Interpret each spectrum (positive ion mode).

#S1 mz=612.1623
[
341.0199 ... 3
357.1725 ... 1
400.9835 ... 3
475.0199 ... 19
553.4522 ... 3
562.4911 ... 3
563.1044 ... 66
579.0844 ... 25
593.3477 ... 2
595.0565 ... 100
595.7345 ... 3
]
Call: Reads as siloxane background ion. This scan alone may not settle the call. Estimated probability 0.93. Observed at 14.0 min.

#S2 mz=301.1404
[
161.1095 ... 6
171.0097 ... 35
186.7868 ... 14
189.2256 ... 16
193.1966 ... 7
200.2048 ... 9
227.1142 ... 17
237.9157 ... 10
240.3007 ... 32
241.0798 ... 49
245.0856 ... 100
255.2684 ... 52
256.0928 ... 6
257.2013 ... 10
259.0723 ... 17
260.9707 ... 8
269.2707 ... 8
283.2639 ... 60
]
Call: Best ion formula, uncertain: C16H22NaO4+. This scan alone may not settle the call. Observed at 14.8 min.

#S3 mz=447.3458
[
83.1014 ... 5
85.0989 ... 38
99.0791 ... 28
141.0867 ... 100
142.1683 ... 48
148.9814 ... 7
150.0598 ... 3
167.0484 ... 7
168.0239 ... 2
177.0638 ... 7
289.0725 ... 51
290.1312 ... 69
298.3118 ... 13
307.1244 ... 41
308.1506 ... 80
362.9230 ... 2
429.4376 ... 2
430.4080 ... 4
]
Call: Best ion formula, uncertain: C28H47O4+. Some main peaks are unassigned, so the spectrum may be mixed. Observed at 14.8 min.

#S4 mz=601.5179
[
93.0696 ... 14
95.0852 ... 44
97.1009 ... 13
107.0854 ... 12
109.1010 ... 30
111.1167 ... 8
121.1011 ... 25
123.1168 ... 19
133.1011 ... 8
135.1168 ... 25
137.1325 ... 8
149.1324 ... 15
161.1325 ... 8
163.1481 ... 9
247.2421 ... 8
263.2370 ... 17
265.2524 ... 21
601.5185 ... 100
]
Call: Likely formula C39H70O5 ([M+H-H2O]+, ion C39H69O4+). Estimated probability 0.84. Observed at 15.3 min.
Fragment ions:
601.5185 C39H69O4+ (precursor)
265.2524 C18H33O+
263.2370 C18H31O+
247.2421 C18H31+
163.1481 C12H19+
161.1325 C12H17+
149.1324 C11H17+
137.1325 C10H17+
135.1168 C10H15+
133.1011 C10H13+
123.1168 C9H15+
121.1011 C9H13+
111.1167 C8H15+
109.1010 C8H13+
107.0854 C8H11+
97.1009 C7H13+
95.0852 C7H11+
93.0696 C7H9+

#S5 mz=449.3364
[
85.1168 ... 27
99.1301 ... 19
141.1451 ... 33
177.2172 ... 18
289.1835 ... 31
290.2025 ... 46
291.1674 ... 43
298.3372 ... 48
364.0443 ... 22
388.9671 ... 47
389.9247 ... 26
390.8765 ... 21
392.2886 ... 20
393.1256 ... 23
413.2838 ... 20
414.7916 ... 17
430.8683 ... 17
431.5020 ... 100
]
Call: Best ion formula, uncertain: C26H45N2O4+. This scan alone may not settle the call. Some main peaks are unassigned, so the spectrum may be mixed. Observed at 13.8 min.

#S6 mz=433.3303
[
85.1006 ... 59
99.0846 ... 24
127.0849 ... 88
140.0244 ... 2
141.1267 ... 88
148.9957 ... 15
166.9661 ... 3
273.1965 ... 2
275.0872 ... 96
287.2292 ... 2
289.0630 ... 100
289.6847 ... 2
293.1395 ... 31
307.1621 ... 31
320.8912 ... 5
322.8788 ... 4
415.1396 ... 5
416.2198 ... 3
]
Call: Best ion formula, uncertain: C27H45O4+. This scan alone may not settle the call. Some main peaks are unassigned, so the spectrum may be mixed. Observed at 14.3 min.

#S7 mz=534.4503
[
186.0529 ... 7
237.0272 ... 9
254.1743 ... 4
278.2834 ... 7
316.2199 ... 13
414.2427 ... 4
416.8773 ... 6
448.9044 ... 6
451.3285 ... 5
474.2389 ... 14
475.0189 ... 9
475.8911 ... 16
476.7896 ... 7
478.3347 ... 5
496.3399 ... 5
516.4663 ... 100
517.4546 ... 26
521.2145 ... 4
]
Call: Best ion formula, uncertain: C33H60NO4+. This scan alone may not settle the call. Some main peaks are unassigned, so the spectrum may be mixed. Observed at 15.5 min.

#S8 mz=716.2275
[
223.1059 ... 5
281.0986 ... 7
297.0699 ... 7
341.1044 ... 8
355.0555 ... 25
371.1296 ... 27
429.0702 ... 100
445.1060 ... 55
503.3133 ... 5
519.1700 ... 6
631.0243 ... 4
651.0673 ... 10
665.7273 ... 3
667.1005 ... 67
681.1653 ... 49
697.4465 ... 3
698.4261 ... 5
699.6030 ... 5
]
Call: Reads as siloxane background ion. This scan alone may not settle the call. Estimated probability 0.93. Observed at 15.2 min.

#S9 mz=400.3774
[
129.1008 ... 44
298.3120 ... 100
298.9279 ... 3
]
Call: Best ion formula, uncertain: C24H50NO3+. Observed at 13.8 min.

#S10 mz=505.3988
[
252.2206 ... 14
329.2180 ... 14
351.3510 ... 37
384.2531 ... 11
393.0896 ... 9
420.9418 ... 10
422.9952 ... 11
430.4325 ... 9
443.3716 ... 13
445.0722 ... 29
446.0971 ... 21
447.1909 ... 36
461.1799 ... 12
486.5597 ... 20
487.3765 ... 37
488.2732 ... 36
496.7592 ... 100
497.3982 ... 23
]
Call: Best ion formula, uncertain: C30H53N2O4+. This scan alone may not settle the call. Some main peaks are unassigned, so the spectrum may be mixed. Observed at 14.7 min.

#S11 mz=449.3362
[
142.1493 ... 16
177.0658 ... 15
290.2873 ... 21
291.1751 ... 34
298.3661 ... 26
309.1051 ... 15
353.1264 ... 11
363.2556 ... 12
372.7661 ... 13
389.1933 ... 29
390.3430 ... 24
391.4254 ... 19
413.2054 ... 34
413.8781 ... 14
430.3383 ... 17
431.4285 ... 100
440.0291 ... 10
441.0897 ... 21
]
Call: Best ion formula, uncertain: C26H45N2O4+. This scan alone may not settle the call. Some main peaks are unassigned, so the spectrum may be mixed. Observed at 13.5 min.

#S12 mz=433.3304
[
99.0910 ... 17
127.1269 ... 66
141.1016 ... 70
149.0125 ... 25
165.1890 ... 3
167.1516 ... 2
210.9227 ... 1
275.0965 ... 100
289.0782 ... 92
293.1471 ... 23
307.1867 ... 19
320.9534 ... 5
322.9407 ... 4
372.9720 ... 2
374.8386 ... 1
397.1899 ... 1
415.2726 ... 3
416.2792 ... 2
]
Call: Best ion formula, uncertain: C27H45O4+. This scan alone may not settle the call. Some main peaks are unassigned, so the spectrum may be mixed. Observed at 14.7 min.

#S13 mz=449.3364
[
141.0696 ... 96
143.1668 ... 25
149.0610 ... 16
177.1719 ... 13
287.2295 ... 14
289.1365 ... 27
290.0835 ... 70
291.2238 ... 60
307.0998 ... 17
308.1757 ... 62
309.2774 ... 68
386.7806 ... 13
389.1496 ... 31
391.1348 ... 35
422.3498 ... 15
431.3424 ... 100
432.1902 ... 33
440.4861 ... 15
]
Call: Best ion formula, uncertain: C26H45N2O4+. Some main peaks are unassigned, so the spectrum may be mixed. Observed at 14.5 min.

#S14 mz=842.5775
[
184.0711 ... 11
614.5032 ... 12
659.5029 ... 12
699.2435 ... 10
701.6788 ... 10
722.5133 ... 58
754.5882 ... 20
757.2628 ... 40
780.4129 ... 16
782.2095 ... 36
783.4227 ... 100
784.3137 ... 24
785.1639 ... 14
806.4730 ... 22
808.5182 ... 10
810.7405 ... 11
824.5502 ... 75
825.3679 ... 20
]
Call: Best ion formula, uncertain: C50H76N5O6+. This ion alone may not settle the call. Observed at 14.3 min.

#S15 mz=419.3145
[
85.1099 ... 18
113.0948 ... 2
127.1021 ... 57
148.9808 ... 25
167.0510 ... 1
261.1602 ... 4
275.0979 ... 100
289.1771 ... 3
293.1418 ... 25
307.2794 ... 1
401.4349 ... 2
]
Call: Composition C26H43O4+; not identified further. This scan alone may not settle the call. Some main peaks are unassigned, so the spectrum may be mixed. Observed at 13.8 min.

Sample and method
Species: Homo sapiens
Material: plasma
Method: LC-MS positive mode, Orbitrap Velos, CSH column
Extract: modified Folch chloroform/methanol
Data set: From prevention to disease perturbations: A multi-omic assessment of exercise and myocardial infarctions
